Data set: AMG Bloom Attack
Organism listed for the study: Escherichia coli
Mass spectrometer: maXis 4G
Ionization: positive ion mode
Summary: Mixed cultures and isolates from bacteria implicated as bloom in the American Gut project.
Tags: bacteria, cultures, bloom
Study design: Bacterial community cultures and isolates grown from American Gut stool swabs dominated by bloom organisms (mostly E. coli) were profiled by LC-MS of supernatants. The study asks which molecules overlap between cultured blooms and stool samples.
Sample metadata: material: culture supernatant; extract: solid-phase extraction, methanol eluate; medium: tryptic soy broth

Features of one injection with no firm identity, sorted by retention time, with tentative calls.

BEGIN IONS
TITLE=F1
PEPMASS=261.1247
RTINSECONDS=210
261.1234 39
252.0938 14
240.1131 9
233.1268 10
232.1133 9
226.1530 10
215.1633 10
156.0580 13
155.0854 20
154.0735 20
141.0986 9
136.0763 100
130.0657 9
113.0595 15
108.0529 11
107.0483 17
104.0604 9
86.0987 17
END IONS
[M+H]+ of C14H16N2O3; a weak lead is cyclo(tyrosyl-prolyl), O=C1NC(Cc2ccc(O)cc2)C(=O)N2CCCC12 or something close to it.
Ranked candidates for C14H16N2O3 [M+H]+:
cyclo(tyrosyl-prolyl), O=C1NC(Cc2ccc(O)cc2)C(=O)N2CCCC12 34%
other 66%
Peaks:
107.0483 C7H7O+
113.0595 C6H9O2+
130.0657 C9H8N+
136.0763 C8H10NO+
155.0854 C12H11+
233.1268 C13H17N2O2+ (CO lost)
261.1234 precursor

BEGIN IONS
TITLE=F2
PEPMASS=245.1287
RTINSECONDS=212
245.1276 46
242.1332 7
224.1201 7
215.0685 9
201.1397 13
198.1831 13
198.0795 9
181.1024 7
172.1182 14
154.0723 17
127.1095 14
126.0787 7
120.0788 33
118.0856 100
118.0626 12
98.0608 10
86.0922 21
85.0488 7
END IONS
[M+H]+ of C14H16N2O2; a weak lead is cyclo(L-Phe-D-Pro), O=C1NC(Cc2ccccc2)C(=O)N2CCCC12 or something close to it.
Ranked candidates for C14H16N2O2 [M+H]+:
cyclo(L-Phe-D-Pro), O=C1NC(Cc2ccccc2)C(=O)N2CCCC12 34%
other 66%
Peaks:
98.0608 C5H8NO+
118.0856 C5H12NO2+
201.1397 C13H17N2+ (CO2 lost)
245.1276 precursor

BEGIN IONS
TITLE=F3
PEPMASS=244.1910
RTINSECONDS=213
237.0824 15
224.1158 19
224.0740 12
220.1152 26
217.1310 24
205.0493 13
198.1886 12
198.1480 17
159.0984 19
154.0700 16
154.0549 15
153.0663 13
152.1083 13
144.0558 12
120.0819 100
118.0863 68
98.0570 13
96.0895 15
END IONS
Best ion formula, uncertain: C13H26NO3+. Some main peaks are unassigned, so the spectrum may be mixed.

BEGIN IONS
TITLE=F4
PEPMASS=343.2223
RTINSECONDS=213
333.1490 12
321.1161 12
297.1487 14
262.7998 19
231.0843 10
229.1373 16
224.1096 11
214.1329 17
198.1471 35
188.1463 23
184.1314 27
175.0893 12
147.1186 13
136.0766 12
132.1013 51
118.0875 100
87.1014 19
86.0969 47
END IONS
Best ion formula, uncertain: C17H31N2O5+.
Peaks:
86.0969 C5H12N+
118.0875 C5H12NO2+
132.1013 C6H14NO2+
136.0766 C8H10NO+
184.1314 C10H18NO2+
198.1471 C11H20NO2+

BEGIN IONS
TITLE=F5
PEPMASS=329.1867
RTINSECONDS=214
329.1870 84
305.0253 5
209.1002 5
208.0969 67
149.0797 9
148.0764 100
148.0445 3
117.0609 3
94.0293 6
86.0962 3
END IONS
Best ion formula, uncertain: C19H25N2O3+.
Peaks:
94.0293 C5H4NO+
148.0764 C9H10NO+
208.0969 C11H14NO3+
329.1870 precursor

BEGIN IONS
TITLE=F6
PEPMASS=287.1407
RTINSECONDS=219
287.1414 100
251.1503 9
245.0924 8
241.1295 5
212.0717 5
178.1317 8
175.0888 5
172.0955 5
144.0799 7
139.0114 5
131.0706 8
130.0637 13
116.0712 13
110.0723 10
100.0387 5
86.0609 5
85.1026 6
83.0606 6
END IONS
Likely formula C16H18N2O3 ([M+H]+, ion C16H19N2O3+). This scan alone may not settle the call.
Ranked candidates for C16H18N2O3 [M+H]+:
1-[3-(1H-indol-3-yl)propanoyl]pyrrolidine-2-carboxylic acid, O=C(O)C1CCCN1C(=O)CCc1c[nH]c2ccccc12 22%
C=CC1C2C=C(C(=O)O)CC1(NC)c1ccc(=O)[nH]c1C2 5%
other 73%
Peaks:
83.0606 C4H7N2+
85.1026 C6H13+
86.0609 C4H8NO+
100.0387 C4H6NO2+
116.0712 C5H10NO2+
130.0637 C9H8N+
131.0706 C6H11O3+
144.0799 C10H10N+
172.0955 C8H14NO3+
212.0717 C13H10NO2+ (C3H9NO lost)
245.0924 C13H13N2O3+ (C3H6 lost)
287.1414 precursor

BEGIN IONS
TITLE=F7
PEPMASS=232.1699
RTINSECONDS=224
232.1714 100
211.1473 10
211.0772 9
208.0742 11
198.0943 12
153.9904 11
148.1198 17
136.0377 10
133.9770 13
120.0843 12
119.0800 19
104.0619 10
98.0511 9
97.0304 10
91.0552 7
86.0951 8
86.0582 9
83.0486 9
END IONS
Best ion formula, uncertain: C15H22NO+. This scan alone may not settle the call. Some main peaks are unassigned, so the spectrum may be mixed.

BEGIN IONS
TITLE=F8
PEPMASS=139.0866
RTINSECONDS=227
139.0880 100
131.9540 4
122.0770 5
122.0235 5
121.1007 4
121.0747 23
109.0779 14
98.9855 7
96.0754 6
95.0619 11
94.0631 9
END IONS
Likely formula C7H10N2O ([M+H]+, ion C7H11N2O+).
